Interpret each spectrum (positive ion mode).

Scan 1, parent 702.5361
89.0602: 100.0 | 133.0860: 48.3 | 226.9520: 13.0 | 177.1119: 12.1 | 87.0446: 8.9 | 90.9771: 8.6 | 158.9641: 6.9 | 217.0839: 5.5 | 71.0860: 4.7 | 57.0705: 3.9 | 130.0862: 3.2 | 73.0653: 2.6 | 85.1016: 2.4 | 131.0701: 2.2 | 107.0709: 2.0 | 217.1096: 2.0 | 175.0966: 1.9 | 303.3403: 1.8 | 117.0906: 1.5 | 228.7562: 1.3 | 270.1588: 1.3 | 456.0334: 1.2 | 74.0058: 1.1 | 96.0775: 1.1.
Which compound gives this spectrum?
[M+NH4]+ of C35H72O12; a weak lead is CCCCCCCCCCCCCOCCOCCOCCOCCOCCOCCOCCOCCOCCOCCOCCO or something close to it. Likely class: Organooxygen compounds. (p = 0.59). Retention time: 10.6 min.
Chance of each structure for C35H72O12 [M+NH4]+: CCCCCCCCCCCCCOCCOCCOCCOCCOCCOCCOCCOCCOCCOCCOCCO: 0.59; other: 0.41
Peaks: m/z 71.0860 C5H11+; m/z 87.0446 C4H7O2+; m/z 89.0602 C4H9O2+; m/z 133.0860 C6H13O3+; m/z 177.1119 C8H17O4+

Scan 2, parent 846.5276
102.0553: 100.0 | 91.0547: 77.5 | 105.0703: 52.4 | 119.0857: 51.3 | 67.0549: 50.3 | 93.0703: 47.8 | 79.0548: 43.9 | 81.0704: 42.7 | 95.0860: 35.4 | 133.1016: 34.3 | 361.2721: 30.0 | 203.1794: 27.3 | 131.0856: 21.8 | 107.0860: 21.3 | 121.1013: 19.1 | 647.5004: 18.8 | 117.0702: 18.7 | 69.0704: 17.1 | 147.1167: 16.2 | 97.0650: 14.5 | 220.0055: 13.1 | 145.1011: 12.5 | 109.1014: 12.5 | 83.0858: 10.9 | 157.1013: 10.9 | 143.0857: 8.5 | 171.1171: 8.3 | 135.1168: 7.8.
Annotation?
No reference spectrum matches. No confident formula. Retention time: 10.5 min.

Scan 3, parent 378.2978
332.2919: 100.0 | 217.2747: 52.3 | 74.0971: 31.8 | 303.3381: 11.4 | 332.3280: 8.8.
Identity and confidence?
Tentative composition C21H41NNaO3+. Retention time: 10.8 min.

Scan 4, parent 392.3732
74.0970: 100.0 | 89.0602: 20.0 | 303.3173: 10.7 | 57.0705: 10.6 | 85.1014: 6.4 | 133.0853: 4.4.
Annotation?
Tentative composition C22H50NO4+. Likely class: Organooxygen compounds. A better scan would help confirm this. (p = 0.87). Retention time: 10.9 min.
Peaks: m/z 57.0705 C4H9+; m/z 85.1014 C6H13+

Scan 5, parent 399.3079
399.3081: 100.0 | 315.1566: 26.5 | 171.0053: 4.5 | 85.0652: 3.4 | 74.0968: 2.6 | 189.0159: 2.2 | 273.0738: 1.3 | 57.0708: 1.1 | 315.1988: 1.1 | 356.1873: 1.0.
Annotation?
Tentative composition C21H44NaO5+. This ion alone may not settle the call. Retention time: 10.6 min.

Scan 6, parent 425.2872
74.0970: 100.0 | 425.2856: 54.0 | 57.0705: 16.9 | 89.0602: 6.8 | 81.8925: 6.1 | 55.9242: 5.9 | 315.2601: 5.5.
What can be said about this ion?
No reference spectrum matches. No confident formula. Retention time: 10.8 min.

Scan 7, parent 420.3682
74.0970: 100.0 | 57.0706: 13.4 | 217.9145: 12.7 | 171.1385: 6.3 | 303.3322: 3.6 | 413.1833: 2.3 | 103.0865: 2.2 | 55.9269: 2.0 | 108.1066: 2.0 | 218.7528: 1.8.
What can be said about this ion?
Tentative composition C23H50NO5+. (p = 0.61). Retention time: 10.8 min.
Peaks: m/z 57.0706 C4H9+; m/z 171.1385 C10H19O2+

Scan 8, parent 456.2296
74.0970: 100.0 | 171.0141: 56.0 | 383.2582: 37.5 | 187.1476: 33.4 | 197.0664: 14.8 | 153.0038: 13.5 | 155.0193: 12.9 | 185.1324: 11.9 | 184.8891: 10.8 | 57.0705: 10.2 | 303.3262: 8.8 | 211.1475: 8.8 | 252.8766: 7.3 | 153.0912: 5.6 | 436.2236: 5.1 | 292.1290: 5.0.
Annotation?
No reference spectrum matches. No confident formula. Retention time: 10.6 min.

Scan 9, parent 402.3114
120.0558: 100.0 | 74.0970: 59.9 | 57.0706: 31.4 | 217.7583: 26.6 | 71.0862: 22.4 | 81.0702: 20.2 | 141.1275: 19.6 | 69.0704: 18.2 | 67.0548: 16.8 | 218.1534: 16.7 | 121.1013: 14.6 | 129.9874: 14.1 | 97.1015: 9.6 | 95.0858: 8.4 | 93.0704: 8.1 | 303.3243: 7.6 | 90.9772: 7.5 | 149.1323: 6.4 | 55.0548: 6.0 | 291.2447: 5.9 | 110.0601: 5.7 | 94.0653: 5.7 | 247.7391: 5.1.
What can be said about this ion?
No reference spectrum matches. No confident formula. Retention time: 10.3 min.

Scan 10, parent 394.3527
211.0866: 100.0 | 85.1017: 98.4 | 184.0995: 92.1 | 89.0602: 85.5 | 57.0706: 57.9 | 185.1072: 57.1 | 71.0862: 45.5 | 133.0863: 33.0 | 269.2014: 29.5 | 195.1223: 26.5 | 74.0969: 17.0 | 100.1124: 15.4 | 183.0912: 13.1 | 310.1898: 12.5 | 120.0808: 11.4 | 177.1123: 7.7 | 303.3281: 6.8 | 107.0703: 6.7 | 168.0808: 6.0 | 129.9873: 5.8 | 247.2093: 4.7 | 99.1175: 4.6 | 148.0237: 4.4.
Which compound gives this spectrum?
Tentative composition C21H48NO5+. (p = 0.54). Retention time: 10.6 min.
Chance of each structure for C21H44O5 [M+NH4]+: 2-[2-[2-(2-tridecoxyethoxy)ethoxy]ethoxy]ethanol, CCCCCCCCCCCCCOCCOCCOCCOCCO: 0.49; other: 0.51
Peaks: m/z 57.0706 C4H9+; m/z 71.0862 C5H11+; m/z 85.1017 C6H13+; m/z 99.1175 C7H15+; m/z 107.0703 C4H11O3+; m/z 195.1223 C8H19O5+

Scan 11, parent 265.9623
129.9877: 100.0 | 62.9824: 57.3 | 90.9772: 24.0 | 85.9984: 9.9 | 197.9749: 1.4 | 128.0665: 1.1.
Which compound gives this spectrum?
Likely inorganic or metal-containing ion. (p = 0.80). Retention time: 10.6 min.

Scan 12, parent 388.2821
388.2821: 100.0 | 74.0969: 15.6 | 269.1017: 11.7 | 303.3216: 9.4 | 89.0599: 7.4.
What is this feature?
Tentative composition C19H43KNO4+. This ion alone may not settle the call. (p = 0.63). Retention time: 10.8 min.
Peaks: m/z 74.0969 C4H12N+; m/z 388.2821 C19H43KNO4+ precursor

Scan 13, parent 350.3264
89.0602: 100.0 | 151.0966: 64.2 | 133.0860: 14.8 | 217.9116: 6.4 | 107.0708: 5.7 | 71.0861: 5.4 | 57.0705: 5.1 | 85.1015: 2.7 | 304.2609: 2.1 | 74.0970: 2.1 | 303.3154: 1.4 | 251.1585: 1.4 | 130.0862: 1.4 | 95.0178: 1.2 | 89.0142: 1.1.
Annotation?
[M+NH4]+ of C19H40O4; a weak lead is 2-[2-(2-tridecoxyethoxy)ethoxy]ethanol, CCCCCCCCCCCCCOCCOCCOCCO or something close to it. Likely class: Organooxygen compounds. (p = 0.56). Retention time: 10.7 min.
Chance of each structure for C19H40O4 [M+NH4]+: 2-[2-(2-tridecoxyethoxy)ethoxy]ethanol, CCCCCCCCCCCCCOCCOCCOCCO: 0.56; 2-[2-[2-(11-methyldodecoxy)ethoxy]ethoxy]ethanol, CC(C)CCCCCCCCCCOCCOCCOCCO: 0.07; other: 0.37
Peaks: m/z 57.0705 C4H9+; m/z 71.0861 C5H11+; m/z 107.0708 C4H11O3+; m/z 151.0966 C6H15O4+

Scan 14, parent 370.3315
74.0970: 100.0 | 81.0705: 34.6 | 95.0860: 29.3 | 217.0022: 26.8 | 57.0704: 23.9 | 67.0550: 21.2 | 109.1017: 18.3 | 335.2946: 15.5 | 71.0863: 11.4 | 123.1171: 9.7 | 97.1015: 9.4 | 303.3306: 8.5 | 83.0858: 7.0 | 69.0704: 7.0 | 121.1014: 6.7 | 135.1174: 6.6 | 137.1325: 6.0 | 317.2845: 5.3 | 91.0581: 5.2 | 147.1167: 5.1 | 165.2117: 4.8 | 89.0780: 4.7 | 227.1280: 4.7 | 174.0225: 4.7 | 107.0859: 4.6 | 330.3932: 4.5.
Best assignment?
Ion formula C22H44NO3+; adduct and structure open. A better scan would help confirm this. (p = 0.93). Retention time: 10.3 min.
Peaks: m/z 57.0704 C4H9+; m/z 67.0550 C5H7+; m/z 69.0704 C5H9+; m/z 71.0863 C5H11+; m/z 74.0970 C4H12N+; m/z 81.0705 C6H9+; m/z 83.0858 C6H11+; m/z 95.0860 C7H11+; m/z 97.1015 C7H13+; m/z 107.0859 C8H11+; m/z 109.1017 C8H13+; m/z 121.1014 C9H13+; m/z 123.1171 C9H15+; m/z 135.1174 C10H15+; m/z 137.1325 C10H17+; m/z 147.1167 C11H15+; m/z 317.2845 C22H37O+; m/z 335.2946 C22H39O2+

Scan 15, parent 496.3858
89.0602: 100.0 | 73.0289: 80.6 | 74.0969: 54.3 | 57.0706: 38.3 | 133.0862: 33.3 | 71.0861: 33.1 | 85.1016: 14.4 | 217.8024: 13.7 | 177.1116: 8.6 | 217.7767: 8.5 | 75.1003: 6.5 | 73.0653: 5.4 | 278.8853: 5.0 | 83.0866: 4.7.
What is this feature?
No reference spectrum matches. No confident formula. Retention time: 10.8 min.

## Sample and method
Instrument: Q Exactive HF
Preparation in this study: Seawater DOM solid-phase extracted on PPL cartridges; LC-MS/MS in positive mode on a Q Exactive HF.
Run type: pooled QC
Method: LC-MS/MS positive mode, Q Exactive HF
Title: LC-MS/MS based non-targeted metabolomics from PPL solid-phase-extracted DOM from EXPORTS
